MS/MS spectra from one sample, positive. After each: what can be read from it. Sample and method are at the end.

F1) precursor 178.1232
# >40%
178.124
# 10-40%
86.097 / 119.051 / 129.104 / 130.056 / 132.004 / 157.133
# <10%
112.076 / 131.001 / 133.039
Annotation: Best ion formula, uncertain: C11H16NO+. RT = 105 s

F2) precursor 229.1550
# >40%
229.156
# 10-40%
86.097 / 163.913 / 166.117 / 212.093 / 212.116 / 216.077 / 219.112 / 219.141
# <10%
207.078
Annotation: Best ion formula, uncertain: C11H21N2O3+. This scan alone may not settle the call. RT = 94 s

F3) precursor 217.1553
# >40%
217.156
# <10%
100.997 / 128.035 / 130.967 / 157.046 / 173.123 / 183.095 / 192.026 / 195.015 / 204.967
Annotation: The ion is C10H21N2O3+. This scan alone may not settle the call. RT = 67 s

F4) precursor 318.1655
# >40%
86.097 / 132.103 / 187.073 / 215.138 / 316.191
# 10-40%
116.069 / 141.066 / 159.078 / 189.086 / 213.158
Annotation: C13H24N3O6+; most likely C13H23N3O6 as [M+H]+. No structure assigned. This scan alone may not settle the call. RT = 102 s.
Peak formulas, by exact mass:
  m/z 215.138 C10H19N2O3+
  m/z 213.158 C11H21N2O2+
  m/z 189.086 C7H13N2O4+
  m/z 141.066 C6H9N2O2+
  m/z 132.103 C6H14NO2+
  m/z 116.069 C5H10NO2+
  m/z 86.097 C5H12N+

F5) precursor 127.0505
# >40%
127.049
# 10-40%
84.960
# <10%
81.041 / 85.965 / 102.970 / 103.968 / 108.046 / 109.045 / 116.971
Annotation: Best ion formula, uncertain: C5H7N2O2+. This scan alone may not settle the call. RT = 95 s

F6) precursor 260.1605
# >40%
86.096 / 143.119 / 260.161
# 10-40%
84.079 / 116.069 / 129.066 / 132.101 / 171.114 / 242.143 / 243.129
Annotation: Best ion formula, uncertain: C11H22N3O4+. RT = 101 s.
Peak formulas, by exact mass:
  m/z 260.161 C11H22N3O4+ precursor
  m/z 171.114 C8H15N2O2+ loss of C3H7NO2
  m/z 143.119 C7H15N2O+
  m/z 132.101 C6H14NO2+
  m/z 129.066 C5H9N2O2+
  m/z 116.069 C5H10NO2+
  m/z 86.096 C5H12N+
  m/z 84.079 C5H10N+

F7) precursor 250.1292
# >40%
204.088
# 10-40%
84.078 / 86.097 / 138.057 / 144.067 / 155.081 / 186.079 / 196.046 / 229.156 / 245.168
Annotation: Best ion formula, uncertain: C10H20NO6+. RT = 92 s

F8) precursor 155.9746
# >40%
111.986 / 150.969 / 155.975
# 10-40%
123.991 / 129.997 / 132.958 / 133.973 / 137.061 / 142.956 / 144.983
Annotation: Reads as inorganic or metal-containing ion. This scan alone may not settle the call. RT = 56 s

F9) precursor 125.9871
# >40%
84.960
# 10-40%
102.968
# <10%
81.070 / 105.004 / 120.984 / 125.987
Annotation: Likely calcium adduct ion: CaC3H4NO2+. RT = 51 s

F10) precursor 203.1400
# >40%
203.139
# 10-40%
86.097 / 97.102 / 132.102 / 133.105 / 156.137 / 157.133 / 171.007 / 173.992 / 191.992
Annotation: C9H19N2O3+; most likely C9H18N2O3 as [M+H]+. No structure assigned. RT = 84 s

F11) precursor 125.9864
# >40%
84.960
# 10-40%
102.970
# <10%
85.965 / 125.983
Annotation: Likely calcium adduct ion: CaC3H4NO2+. RT = 85 s

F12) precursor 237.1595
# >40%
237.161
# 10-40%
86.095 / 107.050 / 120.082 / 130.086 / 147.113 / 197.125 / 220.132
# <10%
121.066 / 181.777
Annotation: Best ion formula, uncertain: C13H21N2O2+. RT = 103 s.
Chance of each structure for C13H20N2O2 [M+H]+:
  N-(4-aminobutyl)-3-(4-hydroxyphenyl)propanimidic acid, NCCCCNC(=O)CCc1ccc(O)cc1, p=19%
  N-(3-aminopropyl)-3-(4-methoxyphenyl)propanamide, COc1ccc(CCC(=O)NCCCN)cc1, p=6%
  something else, p=75%
Peak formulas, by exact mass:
  m/z 237.161 C13H21N2O2+ precursor
  m/z 220.132 C13H18NO2+ loss of NH3
  m/z 147.113 C6H15N2O2+ loss of C7H6
  m/z 130.086 C6H12NO2+
  m/z 121.066 C8H9O+
  m/z 120.082 C8H10N+
  m/z 107.050 C7H7O+
  m/z 86.095 C5H12N+

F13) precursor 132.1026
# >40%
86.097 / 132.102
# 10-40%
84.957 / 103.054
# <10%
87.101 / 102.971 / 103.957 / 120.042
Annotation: [M+H]+ of C6H13NO2; a weak lead is Leucine, CC(C)CC(N)C(=O)O or something close to it. Likely class: Carboxylic acids and derivatives. RT = 53 s.
Chance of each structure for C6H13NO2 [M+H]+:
  Leucine, CC(C)CC(N)C(=O)O, p=29%
  Isoleucine, CCC(C)C(N)C(=O)O, p=5%
  something else, p=66%
Peak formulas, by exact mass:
  m/z 132.102 C6H14NO2+ precursor
  m/z 86.097 C5H12N+ loss of CH2O2

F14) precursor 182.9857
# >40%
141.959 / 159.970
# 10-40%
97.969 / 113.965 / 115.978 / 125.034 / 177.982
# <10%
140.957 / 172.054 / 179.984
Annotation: Reads as inorganic or metal-containing ion. RT = 84 s

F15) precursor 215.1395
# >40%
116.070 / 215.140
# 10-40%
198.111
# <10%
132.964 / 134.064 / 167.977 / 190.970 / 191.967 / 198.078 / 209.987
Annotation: C10H19N2O3+; most likely C10H18N2O3 as [M+H]+. No structure assigned. RT = 89 s.
Chance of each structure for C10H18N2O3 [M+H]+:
  Valylproline, CC(C)C(N)C(=O)N1CCCC1C(=O)O, p=25%
  something else, p=75%
Peak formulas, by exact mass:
  m/z 215.140 C10H19N2O3+ precursor
  m/z 198.111 C10H16NO3+ loss of NH3
  m/z 116.070 C5H10NO2+ loss of C5H9NO

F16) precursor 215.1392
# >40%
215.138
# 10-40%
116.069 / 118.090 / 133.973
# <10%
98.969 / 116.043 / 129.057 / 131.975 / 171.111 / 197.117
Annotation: Best ion formula, uncertain: C10H19N2O3+. This scan alone may not settle the call. RT = 43 s

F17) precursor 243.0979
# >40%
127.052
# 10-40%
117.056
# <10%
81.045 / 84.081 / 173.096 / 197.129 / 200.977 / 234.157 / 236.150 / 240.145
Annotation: C10H15N2O5+; most likely C10H14N2O5 as [M+H]+. No structure assigned. Much of the strong signal is not assigned to this ion. RT = 98 s

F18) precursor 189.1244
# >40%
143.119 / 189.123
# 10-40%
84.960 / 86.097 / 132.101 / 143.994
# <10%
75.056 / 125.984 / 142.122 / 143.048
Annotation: C8H17N2O3+; most likely C8H16N2O3 as [M+H]+. No structure assigned. This scan alone may not settle the call. RT = 58 s.
Chance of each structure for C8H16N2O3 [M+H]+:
  Gly-Leu, CC(C)CC(NC(=O)CN)C(=O)O, p=32%
  Gly-Ile, CCC(C)C(NC(=O)CN)C(=O)O, p=9%
  H-Gly-NLE-OH, CCCCC(NC(=O)CN)C(=O)O, p=3%
  something else, p=56%
Peak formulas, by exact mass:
  m/z 189.123 C8H17N2O3+ precursor
  m/z 143.119 C7H15N2O+ loss of CH2O2
  m/z 132.101 C6H14NO2+ loss of C2H3NO
  m/z 86.097 C5H12N+
  m/z 75.056 C2H7N2O+

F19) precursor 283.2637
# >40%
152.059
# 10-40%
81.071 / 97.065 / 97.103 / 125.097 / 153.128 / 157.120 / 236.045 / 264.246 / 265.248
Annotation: Best ion formula, uncertain: C18H35O2+. Much of the strong signal is not assigned to this ion. RT = 65 s

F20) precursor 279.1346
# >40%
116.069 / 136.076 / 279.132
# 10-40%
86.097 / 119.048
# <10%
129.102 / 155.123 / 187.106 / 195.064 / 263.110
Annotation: C14H19N2O4+; most likely C14H18N2O4 as [M+H]+. No structure assigned. RT = 104 s.
Chance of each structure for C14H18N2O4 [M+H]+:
  tyrosyl-proline, NC(Cc1ccc(O)cc1)C(=O)N1CCCC1C(=O)O, p=14%
  something else, p=86%
Peak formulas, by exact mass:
  m/z 279.132 C14H19N2O4+ precursor
  m/z 195.064 C10H11O4+ loss of C4H8N2
  m/z 187.106 C8H15N2O3+ loss of C6H4O
  m/z 136.076 C8H10NO+
  m/z 129.102 C6H13N2O+
  m/z 119.048 C8H7O+
  m/z 116.069 C5H10NO2+
  m/z 86.097 C5H12N+

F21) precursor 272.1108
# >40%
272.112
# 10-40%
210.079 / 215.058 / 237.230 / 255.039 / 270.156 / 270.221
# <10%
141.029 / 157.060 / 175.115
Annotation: The ion is C10H19NNaO6+. This ion alone may not settle the call. RT = 38 s

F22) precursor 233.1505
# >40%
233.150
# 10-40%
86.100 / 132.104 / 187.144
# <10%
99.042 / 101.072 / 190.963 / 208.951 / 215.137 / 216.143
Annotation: Best ion formula, uncertain: C10H21N2O4+. RT = 88 s

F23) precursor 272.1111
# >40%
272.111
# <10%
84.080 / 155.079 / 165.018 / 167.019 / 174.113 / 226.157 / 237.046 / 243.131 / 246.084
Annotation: The ion is C10H19NNaO6+. This ion alone may not settle the call. RT = 91 s

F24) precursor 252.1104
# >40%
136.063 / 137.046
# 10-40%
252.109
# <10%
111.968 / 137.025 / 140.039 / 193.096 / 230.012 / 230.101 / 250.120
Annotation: Tentatively cordycepin, Nc1ncnc2c1ncn2C1OC(CO)CC1O (C10H13N5O3, [M+H]+). RT = 54 s.
Chance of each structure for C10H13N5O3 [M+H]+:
  cordycepin, Nc1ncnc2c1ncn2C1OC(CO)CC1O, p=58%
  something else, p=42%
Peak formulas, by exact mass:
  m/z 252.109 C10H14N5O3+ precursor
  m/z 137.046 C5H5N4O+
  m/z 137.025 C7H5O3+

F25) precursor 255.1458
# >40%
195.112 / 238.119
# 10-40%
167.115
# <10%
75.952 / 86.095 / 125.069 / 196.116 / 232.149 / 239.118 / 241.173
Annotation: C11H19N4O3+; most likely C11H18N4O3 as [M+H]+. No structure assigned. RT = 101 s.
Chance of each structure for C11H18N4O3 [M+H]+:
  NC(=O)NCCCC1NC(=O)C2CCCN2C1=O (in silico), p=22%
  something else, p=78%
Peak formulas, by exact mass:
  m/z 238.119 C11H16N3O3+ loss of NH3
  m/z 195.112 C10H15N2O2+ loss of CH4N2O
  m/z 167.115 C4H15N4O3+ loss of C7H4
  m/z 125.069 C6H9N2O+
  m/z 86.095 C5H12N+

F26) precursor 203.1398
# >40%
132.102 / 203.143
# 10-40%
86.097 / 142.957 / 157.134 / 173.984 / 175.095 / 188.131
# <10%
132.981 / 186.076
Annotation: Losses from the precursor: CH2O2 to 157.134. Small ions: 86.097 C5H12N+. Possible markers: 86.097 (leucine or isoleucine immonium). Ranked ion formulas (unconfirmed): C9H19N2O3+ (score 0.18, explains 35%). RT = 52 s

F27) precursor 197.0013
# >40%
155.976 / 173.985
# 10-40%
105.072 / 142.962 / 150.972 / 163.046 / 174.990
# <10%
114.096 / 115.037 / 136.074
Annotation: Reads as inorganic or metal-containing ion. RT = 82 s

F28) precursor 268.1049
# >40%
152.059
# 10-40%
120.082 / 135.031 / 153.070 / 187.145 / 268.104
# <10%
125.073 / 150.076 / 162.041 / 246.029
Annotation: C10H14N5O4+; most likely C10H13N5O4 as [M+H]+. No structure assigned. RT = 64 s.
Chance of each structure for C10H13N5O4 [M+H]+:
  Nc1nc(=O)c2ncn(C3OC(CO)CC3O)c2[nH]1, p=13%
  Oxetanocin G, N=c1nc(O)c2ncn(C3OC(CO)C3CO)c2[nH]1, p=8%
  Nc1[nH]c(=O)nc2c1ncn2C1OC(CO)CC1O, p=4%
  something else, p=75%
Peak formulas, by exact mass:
  m/z 268.104 C10H14N5O4+ precursor
  m/z 162.041 C6H4N5O+
  m/z 135.031 C5H3N4O+
  m/z 120.082 C8H10N+

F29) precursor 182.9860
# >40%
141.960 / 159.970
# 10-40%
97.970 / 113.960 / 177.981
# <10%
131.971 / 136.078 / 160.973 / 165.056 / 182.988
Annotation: Reads as inorganic or metal-containing ion. RT = 46 s

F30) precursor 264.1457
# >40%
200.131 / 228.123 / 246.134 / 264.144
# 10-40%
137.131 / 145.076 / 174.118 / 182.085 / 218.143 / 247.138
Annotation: Best ion formula, uncertain: C11H22NO6+. This scan alone may not settle the call. RT = 55 s.
Peak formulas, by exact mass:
  m/z 264.144 C11H22NO6+ precursor
  m/z 246.134 C11H20NO5+ loss of H2O
  m/z 228.123 C11H18NO4+ loss of 2 H2O
  m/z 137.131 C10H17+

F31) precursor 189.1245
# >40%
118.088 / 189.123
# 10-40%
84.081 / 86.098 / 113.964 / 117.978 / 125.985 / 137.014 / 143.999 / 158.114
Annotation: The ion is C8H17N2O3+. This scan alone may not settle the call. Much of the strong signal is not assigned to this ion. RT = 31 s

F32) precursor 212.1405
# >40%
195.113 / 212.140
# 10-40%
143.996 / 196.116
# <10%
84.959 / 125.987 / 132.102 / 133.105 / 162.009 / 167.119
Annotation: The ion is C10H18N3O2+. This scan alone may not settle the call. RT = 37 s.
Chance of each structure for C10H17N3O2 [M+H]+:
  NCCCC1NC(=O)C2CCCN2C1=O, p=25%
  something else, p=75%
Peak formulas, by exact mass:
  m/z 212.140 C10H18N3O2+ precursor
  m/z 195.113 C10H15N2O2+ loss of NH3
  m/z 132.102 C6H14NO2+ loss of C4H4N2

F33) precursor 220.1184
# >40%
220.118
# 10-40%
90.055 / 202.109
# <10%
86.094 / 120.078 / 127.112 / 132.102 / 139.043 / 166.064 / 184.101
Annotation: [M+H]+ of C9H17NO5; a weak lead is pantothenic acid, CC(C)(CO)C(O)C(=O)NCCC(=O)O or something close to it. RT = 103 s

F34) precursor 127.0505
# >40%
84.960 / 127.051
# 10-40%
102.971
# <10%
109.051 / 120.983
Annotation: The ion is C5H7N2O2+. This scan alone may not settle the call. RT = 45 s

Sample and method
Species: Mus musculus
Mass spectrometer: maXis
Study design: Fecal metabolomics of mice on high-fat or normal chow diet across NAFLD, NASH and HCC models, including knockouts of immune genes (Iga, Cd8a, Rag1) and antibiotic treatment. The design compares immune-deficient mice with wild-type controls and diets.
Genotype: Cd8a knockout
Extract: ethanol-water (9:1)
Material: feces
Method: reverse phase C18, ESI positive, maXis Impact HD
Time: 6 months
Treatment: high-fat diet
Health: FVB NASH driven HCC, CD8ko
Strain: B6
Antibiotics: none
Title: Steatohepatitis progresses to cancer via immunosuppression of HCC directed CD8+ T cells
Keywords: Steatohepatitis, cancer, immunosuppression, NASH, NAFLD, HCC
